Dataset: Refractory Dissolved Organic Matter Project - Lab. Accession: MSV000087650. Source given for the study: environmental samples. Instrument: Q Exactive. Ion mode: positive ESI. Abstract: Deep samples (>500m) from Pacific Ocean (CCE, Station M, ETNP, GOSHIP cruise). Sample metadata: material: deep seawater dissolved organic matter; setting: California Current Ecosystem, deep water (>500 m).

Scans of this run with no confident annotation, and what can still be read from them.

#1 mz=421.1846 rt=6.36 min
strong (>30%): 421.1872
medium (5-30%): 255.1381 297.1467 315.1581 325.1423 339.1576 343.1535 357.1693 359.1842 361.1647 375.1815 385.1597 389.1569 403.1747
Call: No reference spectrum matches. No confident formula. Precursor loses CH4O to 389.1569.

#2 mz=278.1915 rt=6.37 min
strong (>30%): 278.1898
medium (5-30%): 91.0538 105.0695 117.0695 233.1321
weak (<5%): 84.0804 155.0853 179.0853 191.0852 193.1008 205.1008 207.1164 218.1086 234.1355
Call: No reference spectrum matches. No confident formula. Precursor loses C2H7N to 233.1321. Small ions: 155.0853 C12H11+, 117.0695 C9H9+, 105.0695 C8H9+, 91.0538 C7H7+, 84.0804 C5H10N+.

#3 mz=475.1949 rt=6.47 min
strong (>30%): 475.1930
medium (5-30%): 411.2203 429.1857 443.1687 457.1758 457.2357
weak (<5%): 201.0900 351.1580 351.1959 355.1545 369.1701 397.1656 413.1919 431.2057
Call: Tentative composition C25H31O9+. A better scan would help confirm this.

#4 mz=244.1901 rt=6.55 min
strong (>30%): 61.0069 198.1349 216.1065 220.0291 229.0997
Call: Composition C13H26NO3+; not identified further. A better scan would help confirm this.

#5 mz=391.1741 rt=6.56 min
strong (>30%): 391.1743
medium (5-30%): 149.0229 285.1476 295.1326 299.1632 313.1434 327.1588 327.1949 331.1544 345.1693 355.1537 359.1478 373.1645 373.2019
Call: Ion C21H27O7+, likely [M+H]+ of C21H26O7; structure open.

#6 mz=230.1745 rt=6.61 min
strong (>30%): 198.1483 [C11H20NO2+] 215.0845
medium (5-30%): 135.1168 [C10H15+] 153.1270 [C10H17O+] 184.1199 198.0911 228.0005
Call: Composition C12H24NO3+; not identified further. A better scan would help confirm this.

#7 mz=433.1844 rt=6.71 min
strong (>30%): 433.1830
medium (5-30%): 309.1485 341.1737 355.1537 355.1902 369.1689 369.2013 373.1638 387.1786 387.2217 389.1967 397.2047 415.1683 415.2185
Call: Tentative composition C23H29O8+.

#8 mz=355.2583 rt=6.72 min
strong (>30%): 154.1222 [C9H16NO+] 171.1486 [C9H19N2O+]
weak (<5%): 125.0956 153.1382 170.1170 172.1328 203.1272 295.1323 305.2214 309.1526 309.1830 323.2318 [C18H31N2O3+] 337.1433 337.1796
Call: Tentative composition C19H35N2O4+.

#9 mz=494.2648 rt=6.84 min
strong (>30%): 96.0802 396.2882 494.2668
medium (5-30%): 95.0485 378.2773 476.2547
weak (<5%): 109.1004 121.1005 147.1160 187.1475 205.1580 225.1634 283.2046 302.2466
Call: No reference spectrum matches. Formula candidates: C26H41NO6P+, score 0.47. Precursor loses H3PO4 to 396.2882. Small ions: 96.0802 C6H10N+, 95.0485 C6H7O+.

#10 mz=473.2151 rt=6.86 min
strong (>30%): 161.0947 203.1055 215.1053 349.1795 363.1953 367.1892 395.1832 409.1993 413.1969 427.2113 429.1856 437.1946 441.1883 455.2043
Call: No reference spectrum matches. No confident formula. Precursor loses H2O to 455.2043, CH4O to 441.1883, CH2O2 + H2O to 409.1993.

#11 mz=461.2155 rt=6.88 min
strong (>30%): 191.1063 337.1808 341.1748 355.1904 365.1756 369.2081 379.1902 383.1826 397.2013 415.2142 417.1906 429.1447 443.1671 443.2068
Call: Tentative composition C25H33O8+.

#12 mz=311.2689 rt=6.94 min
strong (>30%): 293.2579 [C18H33N2O+] 311.2681 [C18H35N2O2+ precursor]
medium (5-30%): 198.1844 [C12H24NO+] 251.1066 251.1431 265.1211 265.1583 283.1307 283.1704 293.1526
weak (<5%): 197.2003 [C12H25N2+] 237.1275 269.1536 293.1167
Call: Tentative composition C18H35N2O2+.

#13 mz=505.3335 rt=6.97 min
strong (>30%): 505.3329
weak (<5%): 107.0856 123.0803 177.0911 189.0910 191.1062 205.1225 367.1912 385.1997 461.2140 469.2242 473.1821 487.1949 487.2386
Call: Tentative composition C24H50NaO9+. This ion alone may not settle the call.

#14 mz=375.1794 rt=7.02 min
strong (>30%): 375.1793 [C21H27O6+ precursor]
medium (5-30%): 255.1369 [C17H19O2+] 269.1519 [C18H21O2+] 297.1478 [C19H21O3+] 311.1637 [C20H23O3+] 315.1591 329.1746 339.1591 343.1541 357.1700 357.2066
weak (<5%): 283.1696 287.1628 [C18H23O3+] 339.1952
Call: Ion C21H27O6+, likely [M+H]+ of C21H26O6; structure open.

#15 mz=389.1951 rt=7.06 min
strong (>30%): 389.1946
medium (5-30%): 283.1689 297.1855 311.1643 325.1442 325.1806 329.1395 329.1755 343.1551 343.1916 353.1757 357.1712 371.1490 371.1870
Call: Tentative composition C22H29O6+.
